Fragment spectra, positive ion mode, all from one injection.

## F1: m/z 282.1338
90.9771 47
100.0397 6 C4H6NO2+
102.0918 50 C5H12NO+
121.0650 100 C8H9O+
138.0913 96 C8H12NO+
149.0232 16 C8H5O3+
158.0600 12
163.0390 9 C9H7O3+
193.0497 30 C10H9O4+
195.1127 34
207.0653 11 C11H11O4+
237.0755 94 C12H13O5+
237.1238 33
282.1334 66 C14H20NO5+ (precursor)
C14H20NO5+; most likely C14H19NO5 as [M+H]+. No structure assigned. This scan alone may not settle the call. (p = 0.74). Observed at 154 s.

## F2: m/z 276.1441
87.0446 100 C4H7O2+
130.0864 4
216.1229 23 C10H18NO4+
276.1445 23 C12H22NO6+ (precursor)
[M+H]+ of C12H21NO6, probably 2-[bis(2-acetyloxyethyl)amino]ethyl acetate, CC(=O)OCCN(CCOC(C)=O)CCOC(C)=O. Class: Carboxylic acids and derivatives. (p = 0.76). Observed at 159 s.
Ranked candidates for C12H21NO6 [M+H]+: 2-[bis(2-acetyloxyethyl)amino]ethyl acetate, CC(=O)OCCN(CCOC(C)=O)CCOC(C)=O: 0.76; none of these: 0.24

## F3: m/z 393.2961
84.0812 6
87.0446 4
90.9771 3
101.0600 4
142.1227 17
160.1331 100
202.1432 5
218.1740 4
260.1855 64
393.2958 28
Tentative formulas, best first: C19H41N2O6+ (score 0.67, explains 76%). Under C19H41N2O6+: fragments: 260.1855 C13H26NO4+, 202.1432 C10H20NO3+, 160.1331 C8H18NO2+, 142.1227 C8H16NO+, 101.0600 C5H9O2+, 87.0446 C4H7O2+, 84.0812 C5H10N+. Observed at 110 s.

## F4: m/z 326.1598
89.0602 10 C4H9O2+
90.9768 1
102.0915 1
122.0716 4
146.0596 1 C9H8NO+
149.0233 23 C8H5O3+
193.0498 4 C10H9O4+
281.1017 3 C14H17O6+
285.1031 1
326.1597 100 C16H24NO6+ (precursor)
Ion formula probably C16H24NO6+. Class: Benzene and substituted derivatives. (p = 0.87). Observed at 145 s.

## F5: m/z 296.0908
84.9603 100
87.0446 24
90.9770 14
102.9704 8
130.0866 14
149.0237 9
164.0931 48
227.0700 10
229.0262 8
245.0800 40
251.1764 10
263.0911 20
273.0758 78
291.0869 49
Fragments with one fitting formula: 164.0931 C7H10N5+, 130.0866 C6H12NO2+, 87.0446 C4H7O2+. Observed at 138 s.

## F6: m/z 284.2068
89.0601 54 C4H9O2+
130.0651 24
133.0859 48 C6H13O3+
151.0971 6 C6H15O4+
177.1126 11
209.1136 3
216.0619 6
217.0271 9
230.2841 3
239.1488 100 C10H23O6+
261.0171 17
[M+NH4]+ of C12H26O6; best candidate, uncertain: 3,6,9,12,15-Pentaoxaheptadecan-1-ol, CCOCCOCCOCCOCCOCCO. Class: Organooxygen compounds. (p = 0.52). Observed at 121 s.
Ranked candidates for C12H26O6 [M+NH4]+: 3,6,9,12,15-Pentaoxaheptadecan-1-ol, CCOCCOCCOCCOCCOCCO: 0.52; none of these: 0.48

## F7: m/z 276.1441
87.0446 100 C4H7O2+
130.0862 4
216.1229 22 C10H18NO4+
276.1441 22 C12H22NO6+ (precursor)
[M+H]+ of C12H21NO6, probably 2-[bis(2-acetyloxyethyl)amino]ethyl acetate, CC(=O)OCCN(CCOC(C)=O)CCOC(C)=O. Class: Carboxylic acids and derivatives. (p = 0.76). Observed at 131 s.
Ranked candidates for C12H21NO6 [M+H]+: 2-[bis(2-acetyloxyethyl)amino]ethyl acetate, CC(=O)OCCN(CCOC(C)=O)CCOC(C)=O: 0.76; none of these: 0.24

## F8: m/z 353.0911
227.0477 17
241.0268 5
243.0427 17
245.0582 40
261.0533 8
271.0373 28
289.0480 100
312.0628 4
Reads as iron adduct ion (FeC15H23NO5+). (p = 0.61). Observed at 139 s.

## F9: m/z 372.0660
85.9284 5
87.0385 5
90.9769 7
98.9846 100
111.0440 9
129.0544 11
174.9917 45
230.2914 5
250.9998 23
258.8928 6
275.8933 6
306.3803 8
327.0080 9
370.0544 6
Fragments with one fitting formula: 129.0544 C6H9O3+, 111.0440 C6H7O2+. Observed at 114 s.

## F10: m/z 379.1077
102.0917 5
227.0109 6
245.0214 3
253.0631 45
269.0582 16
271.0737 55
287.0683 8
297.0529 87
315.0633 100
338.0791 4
Reads as iron adduct ion (FeC17H25NO5+). (p = 0.65). Observed at 161 s.

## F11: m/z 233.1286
160.0392 41 C9H6NO2+
188.0705 100 C11H10NO2+
233.1283 76 C13H17N2O2+ (precursor)
[M+H]+ of C13H16N2O2, probably 2-[3-(dimethylamino)propyl]isoindole-1,3-dione, CN(C)CCCN1C(=O)c2ccccc2C1=O. (p = 0.71). Observed at 140 s.
Ranked candidates for C13H16N2O2 [M+H]+: 2-[3-(dimethylamino)propyl]isoindole-1,3-dione, CN(C)CCCN1C(=O)c2ccccc2C1=O: 0.71; 2-[3-(ethylamino)propyl]isoindole-1,3-dione, CCNCCCN1C(=O)c2ccccc2C1=O: 0.03; none of these: 0.26

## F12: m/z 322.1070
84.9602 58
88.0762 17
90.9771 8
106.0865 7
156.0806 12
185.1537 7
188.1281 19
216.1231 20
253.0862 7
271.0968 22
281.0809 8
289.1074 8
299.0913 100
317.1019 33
Fragments with one fitting formula: 156.0806 C11H10N+, 106.0865 C4H12NO2+, 88.0762 C4H10NO+. Observed at 160 s.

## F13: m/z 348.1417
87.0445 12 C4H7O2+
90.9771 11
98.9846 100
174.9918 12
176.9893 17
197.8916 4
252.9970 12
253.8813 17
254.9951 5
255.8804 18
278.8979 6
279.0055 7
283.8728 22
348.1411 57 C16H23NNaO6+ (precursor)
Ion formula probably C16H23NNaO6+. This ion alone may not settle the call. (p = 0.77). Observed at 155 s.

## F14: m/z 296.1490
87.0445 16 C4H7O2+
90.9771 6
107.0495 19 C7H7O+
130.0863 9 C6H12NO2+
139.0867 8
149.0233 67 C8H5O3+
158.0600 28 C10H8NO+
180.0884 6
190.1071 24 C8H16NO4+
191.1545 8
193.0496 10 C10H9O4+
195.0739 5
251.1754 16
296.1487 100 C15H22NO5+ (precursor)
Ion formula probably C15H22NO5+. (p = 0.53). Observed at 164 s.

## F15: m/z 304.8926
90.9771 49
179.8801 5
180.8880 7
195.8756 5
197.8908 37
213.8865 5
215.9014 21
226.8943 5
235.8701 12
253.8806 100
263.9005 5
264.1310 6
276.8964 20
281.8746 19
Reads as inorganic or metal-containing ion. (p = 0.80). Observed at 139 s.

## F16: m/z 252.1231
86.0970 7 C5H12N+
87.0447 4
103.0396 3
121.0649 20 C8H9O+
162.1273 9 C11H16N+
163.0388 100 C9H7O3+
179.1180 11
179.1544 5
206.1039 4
207.0645 23 C11H11O4+
207.1491 92
211.1440 18
228.9511 5
252.1231 74 C13H18NO4+ (precursor)
Ion formula probably C13H18NO4+. (p = 0.78). Observed at 163 s.

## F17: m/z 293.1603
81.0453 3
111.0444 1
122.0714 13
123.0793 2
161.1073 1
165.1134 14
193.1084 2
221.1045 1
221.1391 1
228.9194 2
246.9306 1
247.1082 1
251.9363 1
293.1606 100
Fragments with one fitting formula: 165.1134 C8H13N4+, 161.1073 C10H13N2+, 122.0714 C6H8N3+, 81.0453 C4H5N2+. Tentative formulas, best first: C14H21N4O3+ (score 0.29, explains 71%). Observed at 157 s.

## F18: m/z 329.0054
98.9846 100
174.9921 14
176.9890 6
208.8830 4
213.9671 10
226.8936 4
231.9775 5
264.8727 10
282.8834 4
Reads as inorganic or metal-containing ion. This scan alone may not settle the call. (p = 0.77). Observed at 140 s.

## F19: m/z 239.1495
89.0602 100 C4H9O2+
90.9771 25
121.0648 9 C8H9O+
133.0860 44 C6H13O3+
134.0602 3
138.0911 5
146.0602 8
151.0969 5 C6H15O4+
152.0707 19
169.0970 3
177.1118 6 C8H17O4+
194.0815 3
194.1179 7
197.0918 19
Ion formula probably C10H23O6+. Possibly formed in the source. (p = 0.90). Observed at 120 s.

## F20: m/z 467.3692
84.0813 8 C5H10N+
102.0916 3
142.1225 29 C8H16NO+
160.1331 10 C8H18NO2+
218.1749 100 C11H24NO3+
276.2166 74 C14H30NO4+
334.2584 4 C17H36NO5+
467.3687 41 C23H51N2O7+ (precursor)
Ion formula probably C23H51N2O7+. (p = 0.66). Observed at 152 s.

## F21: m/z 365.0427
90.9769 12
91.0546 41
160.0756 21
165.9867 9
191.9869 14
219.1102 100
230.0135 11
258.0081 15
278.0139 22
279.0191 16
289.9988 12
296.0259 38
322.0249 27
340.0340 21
Fragments with one fitting formula: 91.0546 C7H7+. Possible markers: 91.0546 (benzyl or tropylium). Observed at 160 s.

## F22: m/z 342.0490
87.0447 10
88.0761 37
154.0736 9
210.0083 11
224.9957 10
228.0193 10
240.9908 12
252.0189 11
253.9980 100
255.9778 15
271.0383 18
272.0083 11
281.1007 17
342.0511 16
Neutral losses: C5H8O4 to 210.0083. Fragments with one fitting formula: 88.0761 C4H10NO+, 87.0447 C4H7O2+. Observed at 160 s.

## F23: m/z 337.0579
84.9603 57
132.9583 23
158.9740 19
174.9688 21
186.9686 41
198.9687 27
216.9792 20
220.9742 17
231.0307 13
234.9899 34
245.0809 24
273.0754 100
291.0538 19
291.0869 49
Neutral losses: CH2O2 to 291.0538. Observed at 136 s.

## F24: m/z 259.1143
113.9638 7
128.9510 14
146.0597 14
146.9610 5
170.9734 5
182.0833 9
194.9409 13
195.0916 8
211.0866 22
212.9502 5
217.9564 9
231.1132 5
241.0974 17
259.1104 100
Unassigned. Observed at 144 s.

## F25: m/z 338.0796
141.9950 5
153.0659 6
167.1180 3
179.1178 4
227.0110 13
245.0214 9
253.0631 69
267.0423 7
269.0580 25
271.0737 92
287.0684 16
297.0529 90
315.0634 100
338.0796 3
Reads as iron adduct ion (FeC13H20N3O4+). This scan alone may not settle the call. (p = 0.76). Observed at 163 s.

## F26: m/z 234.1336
87.0446 100 C4H7O2+
88.0763 3
174.1124 26 C8H16NO3+
189.0741 9
234.1331 37 C10H20NO5+ (precursor)
[M+H]+ of C10H19NO5; best candidate, uncertain: 2-[2-acetyloxyethyl(2-hydroxyethyl)amino]ethyl acetate, CC(=O)OCCN(CCO)CCOC(C)=O. Class: Carboxylic acids and derivatives. (p = 0.63). Observed at 118 s.
Ranked candidates for C10H19NO5 [M+H]+: 2-[2-acetyloxyethyl(2-hydroxyethyl)amino]ethyl acetate, CC(=O)OCCN(CCO)CCOC(C)=O: 0.63; none of these: 0.37

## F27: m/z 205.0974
87.0446 13 C4H7O2+
91.0546 5 C7H7+
114.0426 5
120.0810 100 C8H10N+
128.9509 8
131.0492 9 C9H7O+
132.0808 18 C9H10N+
146.9613 4
148.0757 6 C9H10NO+
160.0757 6 C10H10NO+
163.9402 15
177.1022 22 C10H13N2O+
181.9508 9
205.0970 28 C11H13N2O2+ (precursor)
Tentatively O=C1CNC(=O)C(Cc2ccccc2)N1 or a related isomer (C11H12N2O2, [M+H]+). Class: Carboxylic acids and derivatives. (p = 0.55). Observed at 159 s.
Ranked candidates for C11H12N2O2 [M+H]+: O=C1CNC(=O)C(Cc2ccccc2)N1: 0.55; 5-benzyl-1,3-diazinane-4,6-dione, O=C1NCNC(=O)C1Cc1ccccc1: 0.03; none of these: 0.42

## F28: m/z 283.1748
89.0602 100 C4H9O2+
102.0919 5
121.0650 14 C8H9O+
122.0687 6
133.0862 49 C6H13O3+
138.0911 12
139.0956 7
144.8125 6
177.1117 11 C8H17O4+
231.9002 14
238.0783 12
238.1255 6
265.1518 6
283.1777 23 C12H27O7+ (precursor)
[M+H]+ of C12H26O7, probably Hexaethylene glycol, OCCOCCOCCOCCOCCOCCO. Class: Organooxygen compounds. This scan alone may not settle the call. (p = 0.78). Observed at 154 s.
Ranked candidates for C12H26O7 [M+H]+: Hexaethylene glycol, OCCOCCOCCOCCOCCOCCO: 0.78; none of these: 0.22

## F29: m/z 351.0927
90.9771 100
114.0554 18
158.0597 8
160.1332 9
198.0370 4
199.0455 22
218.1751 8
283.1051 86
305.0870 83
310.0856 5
Neutral losses: CH2O2 to 305.0870. Fragments with one fitting formula: 114.0554 C5H8NO2+. Observed at 162 s.

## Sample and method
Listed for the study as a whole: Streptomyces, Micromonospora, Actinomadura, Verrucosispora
Instrument: Q Exactive
Study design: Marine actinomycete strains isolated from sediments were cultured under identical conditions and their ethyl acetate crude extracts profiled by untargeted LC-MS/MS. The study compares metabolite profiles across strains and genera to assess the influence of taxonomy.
Time: 7 days
Medium: medium A1
Extract: ethyl acetate
Material: bacterial culture crude extract
Strain: PTE-005
Method: Q Exactive, C18, positive mode
Dataset: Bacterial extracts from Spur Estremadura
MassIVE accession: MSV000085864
